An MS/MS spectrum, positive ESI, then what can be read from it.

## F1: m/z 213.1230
59.0622 14; 84.0812 12 <C5H10N+>; 85.0410 33; 88.0767 18 <C4H10NO+>; 88.1134 47; 100.1129 14 <C6H14N+>; 126.0927 14; 127.0871 71 <C6H11N2O+ (loss of C4H6O2)>; 130.0862 15 <C6H12NO2+ (loss of C4H5NO)>; 154.0876 19 <C8H12NO2+ (loss of C2H5NO)>; 171.0777 16 <C7H11N2O3+ (loss of C3H6)>; 171.1130 40 <C8H15N2O2+ (loss of C2H2O)>; 196.1293 24; 213.1241 100 <precursor>
Best ion formula, uncertain: C10H17N2O3+. This spectrum alone may not be enough to confirm it. Retention 18.3 min.

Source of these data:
Source: Homo sapiens
Study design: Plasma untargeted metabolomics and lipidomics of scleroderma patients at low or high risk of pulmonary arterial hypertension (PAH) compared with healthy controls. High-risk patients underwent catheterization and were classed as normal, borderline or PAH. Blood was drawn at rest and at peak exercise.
Material: plasma
Clinical group: healthy control
Treatment: peak exercise
Method: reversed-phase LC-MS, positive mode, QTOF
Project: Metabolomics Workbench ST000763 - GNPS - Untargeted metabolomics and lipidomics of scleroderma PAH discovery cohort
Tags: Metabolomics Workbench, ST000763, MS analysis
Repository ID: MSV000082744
